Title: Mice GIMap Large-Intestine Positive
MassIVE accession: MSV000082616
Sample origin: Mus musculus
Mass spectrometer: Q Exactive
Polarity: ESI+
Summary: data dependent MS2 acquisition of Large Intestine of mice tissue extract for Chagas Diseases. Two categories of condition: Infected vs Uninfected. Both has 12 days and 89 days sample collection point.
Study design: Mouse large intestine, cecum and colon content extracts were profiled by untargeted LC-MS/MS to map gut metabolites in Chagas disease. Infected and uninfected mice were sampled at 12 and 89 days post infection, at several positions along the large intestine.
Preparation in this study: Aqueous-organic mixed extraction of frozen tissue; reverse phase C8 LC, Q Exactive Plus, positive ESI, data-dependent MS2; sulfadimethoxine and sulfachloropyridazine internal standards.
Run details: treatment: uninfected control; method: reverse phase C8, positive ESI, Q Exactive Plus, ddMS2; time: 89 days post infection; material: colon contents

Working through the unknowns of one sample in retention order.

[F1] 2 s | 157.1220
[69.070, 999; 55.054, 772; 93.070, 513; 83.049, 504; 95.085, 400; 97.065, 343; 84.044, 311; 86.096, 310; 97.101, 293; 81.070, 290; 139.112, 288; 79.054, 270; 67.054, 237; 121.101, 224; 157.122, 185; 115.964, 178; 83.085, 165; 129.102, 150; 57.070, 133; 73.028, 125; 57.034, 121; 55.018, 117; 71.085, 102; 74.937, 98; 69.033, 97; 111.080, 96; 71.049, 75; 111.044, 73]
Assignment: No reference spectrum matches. No formula scored well. Mass differences fit H2O to 139.112, 2 H2O to 121.101, C2H4O2 to 97.101. Low-mass fragments fit 139.112 C9H15O+, 129.102 C6H13N2O+, 111.080 C7H11O+, 97.101 C7H13+, 97.065 C6H9O+, 95.085 C7H11+, 86.096 C5H12N+, 84.044 C4H6NO+, 83.085 C6H11+, 83.049 C5H7O+, 81.070 C6H9+, 73.028 C3H5O2+, 71.085 C5H11+, 71.049 C4H7O+, 69.070 C5H9+, 69.033 C4H5O+, 67.054 C5H7+, 57.070 C4H9+, 57.034 C3H5O+, 55.054 C4H7+, 55.018 C3H3O+.

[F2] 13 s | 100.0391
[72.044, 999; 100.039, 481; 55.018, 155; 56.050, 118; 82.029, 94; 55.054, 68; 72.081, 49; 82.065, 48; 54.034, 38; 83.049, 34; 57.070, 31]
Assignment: Tentatively Succinimide, O=C1CCC(=O)N1 (C4H5NO2, [M+H]+).
Possible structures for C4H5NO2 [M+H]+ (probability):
Succinimide, O=C1CCC(=O)N1 (0.56)
5-iminooxolan-2-one, N=C1CCC(=O)O1 (0.12)
none of these (0.32)
Peaks:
55.018 C3H3O+
56.050 C3H6N+
72.044 C3H6NO+
82.029 C4H4NO+
100.039 precursor

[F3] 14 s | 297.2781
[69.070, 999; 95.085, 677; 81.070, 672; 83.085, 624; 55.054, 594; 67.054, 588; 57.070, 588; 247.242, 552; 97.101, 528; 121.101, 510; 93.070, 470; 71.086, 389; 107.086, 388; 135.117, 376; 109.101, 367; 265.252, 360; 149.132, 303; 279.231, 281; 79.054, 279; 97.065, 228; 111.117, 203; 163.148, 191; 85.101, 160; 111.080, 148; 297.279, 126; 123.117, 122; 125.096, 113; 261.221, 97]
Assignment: A weak lead: FA 18:1 methyl ester, C19H36O2, [M+H]+.
Peaks:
55.054 C4H7+
57.070 C4H9+
67.054 C5H7+
69.070 C5H9+
71.086 C5H11+
79.054 C6H7+
81.070 C6H9+
83.085 C6H11+
85.101 C6H13+
93.070 C7H9+
95.085 C7H11+
97.065 C6H9O+
97.101 C7H13+
107.086 C8H11+
109.101 C8H13+
111.080 C7H11O+
111.117 C8H15+
121.101 C9H13+
123.117 C9H15+
125.096 C8H13O+
135.117 C10H15+
149.132 C11H17+
163.148 C12H19+
247.242 C18H31+
265.252 C18H33O+
297.279 precursor

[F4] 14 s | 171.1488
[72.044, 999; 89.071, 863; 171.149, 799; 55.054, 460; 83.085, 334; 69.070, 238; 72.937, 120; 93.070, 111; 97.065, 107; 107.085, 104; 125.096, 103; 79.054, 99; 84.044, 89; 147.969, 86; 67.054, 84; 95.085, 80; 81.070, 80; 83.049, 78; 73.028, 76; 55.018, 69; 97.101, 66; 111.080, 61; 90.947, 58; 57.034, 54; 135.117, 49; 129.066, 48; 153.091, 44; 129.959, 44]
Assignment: Tentatively 3-Cyclohexyl-1,1-dimethylurea, CN(C)C(=O)NC1CCCCC1 (C9H18N2O, [M+H]+). A better scan would help confirm this.
Possible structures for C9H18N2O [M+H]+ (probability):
3-Cyclohexyl-1,1-dimethylurea, CN(C)C(=O)NC1CCCCC1 (0.52)
N,N,4,4,6-pentamethyl-5,6-dihydro-1,3-oxazin-2-amine, CC1CC(C)(C)N=C(N(C)C)O1 (0.03)
none of these (0.45)
Peaks:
55.018 C3H3O+
55.054 C4H7+
57.034 C3H5O+
67.054 C5H7+
69.070 C5H9+
72.044 C3H6NO+
79.054 C6H7+
81.070 C6H9+
83.049 C5H7O+
83.085 C6H11+
84.044 C4H6NO+
89.071 C3H9N2O+
93.070 C7H9+
95.085 C7H11+
97.065 C6H9O+
97.101 C7H13+
107.085 C8H11+
111.080 C7H11O+
125.096 C8H13O+
171.149 precursor

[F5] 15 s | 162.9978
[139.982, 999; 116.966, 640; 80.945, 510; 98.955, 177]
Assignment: Reads as inorganic or metal-containing ion.

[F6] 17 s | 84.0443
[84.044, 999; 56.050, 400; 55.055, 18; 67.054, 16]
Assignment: Ion C4H6NO+, likely [M+H]+ of C4H5NO; structure open.
Peaks:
56.050 C3H6N+
84.044 precursor

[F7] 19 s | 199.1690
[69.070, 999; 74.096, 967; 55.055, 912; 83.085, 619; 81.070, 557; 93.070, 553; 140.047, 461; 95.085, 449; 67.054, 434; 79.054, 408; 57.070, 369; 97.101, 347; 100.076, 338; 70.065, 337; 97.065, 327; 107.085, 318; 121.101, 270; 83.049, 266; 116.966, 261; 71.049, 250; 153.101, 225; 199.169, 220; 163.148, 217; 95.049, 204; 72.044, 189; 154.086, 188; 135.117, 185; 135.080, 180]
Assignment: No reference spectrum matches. No formula scored well. Mass differences fit 2 H2O to 163.148. Low-mass fragments fit 97.101 C7H13+, 97.065 C6H9O+, 95.085 C7H11+, 83.085 C6H11+, 83.049 C5H7O+, 81.070 C6H9+, 71.049 C4H7O+, 69.070 C5H9+, 67.054 C5H7+, 57.070 C4H9+, 55.055 C4H7+.

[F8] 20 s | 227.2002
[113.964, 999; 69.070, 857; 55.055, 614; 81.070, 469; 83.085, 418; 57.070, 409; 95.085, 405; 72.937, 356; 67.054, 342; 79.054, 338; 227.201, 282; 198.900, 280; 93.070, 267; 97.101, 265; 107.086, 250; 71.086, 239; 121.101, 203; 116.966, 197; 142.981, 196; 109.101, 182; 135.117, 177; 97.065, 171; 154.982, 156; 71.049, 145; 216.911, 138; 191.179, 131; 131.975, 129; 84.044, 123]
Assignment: Ion C14H27O2+, likely [M+H]+ of C14H26O2; structure open.
Peaks:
55.055 C4H7+
57.070 C4H9+
67.054 C5H7+
69.070 C5H9+
71.049 C4H7O+
71.086 C5H11+
79.054 C6H7+
81.070 C6H9+
83.085 C6H11+
93.070 C7H9+
95.085 C7H11+
97.065 C6H9O+
97.101 C7H13+
107.086 C8H11+
109.101 C8H13+
121.101 C9H13+
191.179 C14H23+
227.201 precursor

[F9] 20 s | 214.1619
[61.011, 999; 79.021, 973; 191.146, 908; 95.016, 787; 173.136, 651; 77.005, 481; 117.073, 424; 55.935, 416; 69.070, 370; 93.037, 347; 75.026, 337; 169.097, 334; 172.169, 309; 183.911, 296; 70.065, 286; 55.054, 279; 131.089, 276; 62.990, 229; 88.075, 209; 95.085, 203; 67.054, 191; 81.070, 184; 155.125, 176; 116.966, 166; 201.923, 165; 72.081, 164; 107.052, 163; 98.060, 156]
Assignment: Best ion formula, uncertain: C12H24NS+. This spectrum alone may not be enough to confirm it. Some main peaks are unassigned, so the spectrum may be mixed.

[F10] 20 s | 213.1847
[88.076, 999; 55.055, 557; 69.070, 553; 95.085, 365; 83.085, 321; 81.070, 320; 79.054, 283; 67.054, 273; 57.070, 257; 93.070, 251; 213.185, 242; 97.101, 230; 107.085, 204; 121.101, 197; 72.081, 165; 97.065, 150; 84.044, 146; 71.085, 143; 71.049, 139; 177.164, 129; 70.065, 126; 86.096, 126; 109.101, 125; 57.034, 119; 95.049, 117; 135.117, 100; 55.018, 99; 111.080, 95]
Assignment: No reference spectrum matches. No formula scored well. Mass differences fit 2 H2O to 177.164. Low-mass fragments fit 111.080 C7H11O+, 109.101 C8H13+, 97.101 C7H13+, 97.065 C6H9O+, 95.085 C7H11+, 83.085 C6H11+, 81.070 C6H9+, 71.085 C5H11+, 71.049 C4H7O+, 69.070 C5H9+, 67.054 C5H7+, 57.070 C4H9+, 57.034 C3H5O+, 55.055 C4H7+, 55.018 C3H3O+.

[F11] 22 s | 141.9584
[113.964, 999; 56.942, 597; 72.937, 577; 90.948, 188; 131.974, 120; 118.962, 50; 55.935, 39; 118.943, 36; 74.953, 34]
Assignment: Reads as inorganic or metal-containing ion.

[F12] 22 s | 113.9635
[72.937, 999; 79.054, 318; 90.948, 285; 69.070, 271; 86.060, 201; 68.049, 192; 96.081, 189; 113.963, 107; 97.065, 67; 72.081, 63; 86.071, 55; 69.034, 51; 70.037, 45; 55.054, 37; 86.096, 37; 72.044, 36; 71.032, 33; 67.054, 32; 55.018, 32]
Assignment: Reads as iron adduct ion (FeC2H4NO+).

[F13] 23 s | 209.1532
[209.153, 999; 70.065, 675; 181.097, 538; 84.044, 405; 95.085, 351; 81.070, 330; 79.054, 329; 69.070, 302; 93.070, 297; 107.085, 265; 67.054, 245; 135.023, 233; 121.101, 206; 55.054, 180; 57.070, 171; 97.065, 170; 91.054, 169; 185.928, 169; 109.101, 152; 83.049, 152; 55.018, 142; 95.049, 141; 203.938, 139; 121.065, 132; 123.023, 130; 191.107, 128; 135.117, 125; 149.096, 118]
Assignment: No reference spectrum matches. No formula scored well. Low-mass fragments fit 149.096 C10H13O+, 135.117 C10H15+, 121.101 C9H13+, 121.065 C8H9O+, 109.101 C8H13+, 107.085 C8H11+, 97.065 C6H9O+, 95.085 C7H11+, 95.049 C6H7O+, 93.070 C7H9+, 91.054 C7H7+, 83.049 C5H7O+, 81.070 C6H9+, 79.054 C6H7+, 69.070 C5H9+, 67.054 C5H7+, 57.070 C4H9+, 55.054 C4H7+, 55.018 C3H3O+.

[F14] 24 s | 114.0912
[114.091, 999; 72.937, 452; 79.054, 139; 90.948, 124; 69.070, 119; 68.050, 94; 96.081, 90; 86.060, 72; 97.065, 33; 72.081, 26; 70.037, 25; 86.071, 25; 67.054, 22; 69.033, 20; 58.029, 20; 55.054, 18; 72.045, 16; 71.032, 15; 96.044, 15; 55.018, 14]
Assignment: Ion C6H12NO+, likely [M+H]+ of C6H11NO; structure open.

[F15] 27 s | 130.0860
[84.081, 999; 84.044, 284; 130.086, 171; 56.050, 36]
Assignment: Tentatively Pipecolic acid, O=C(O)C1CCCCN1 (C6H11NO2, [M+H]+). Class: Carboxylic acids and derivatives.
Possible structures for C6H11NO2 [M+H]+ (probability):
Pipecolic acid, O=C(O)C1CCCCN1 (0.70)
none of these (0.30)
Peaks:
84.044 C4H6NO+
84.081 C5H10N+
130.086 precursor

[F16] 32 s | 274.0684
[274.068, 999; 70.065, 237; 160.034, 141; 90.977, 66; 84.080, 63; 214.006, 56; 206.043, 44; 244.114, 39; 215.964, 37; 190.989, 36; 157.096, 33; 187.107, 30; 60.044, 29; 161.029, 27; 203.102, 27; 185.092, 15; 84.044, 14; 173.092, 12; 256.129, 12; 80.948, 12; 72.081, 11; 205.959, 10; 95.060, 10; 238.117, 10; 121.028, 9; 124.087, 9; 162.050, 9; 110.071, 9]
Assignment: Best ion formula, uncertain: C9H17KNO6+. Another ion of the same compound would help confirm this.

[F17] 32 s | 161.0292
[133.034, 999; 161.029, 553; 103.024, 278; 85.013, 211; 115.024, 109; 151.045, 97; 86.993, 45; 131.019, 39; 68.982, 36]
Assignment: Reads as magnesium adduct ion (MgC4H9O5+).

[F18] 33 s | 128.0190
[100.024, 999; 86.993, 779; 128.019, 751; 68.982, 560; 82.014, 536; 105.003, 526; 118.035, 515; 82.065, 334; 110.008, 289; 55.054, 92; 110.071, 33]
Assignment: Reads as magnesium adduct ion (MgC3H6NO3+).

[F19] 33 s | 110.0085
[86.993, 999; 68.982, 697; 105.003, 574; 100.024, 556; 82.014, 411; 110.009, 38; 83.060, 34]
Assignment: Reads as magnesium adduct ion (MgC3H4NO2+).
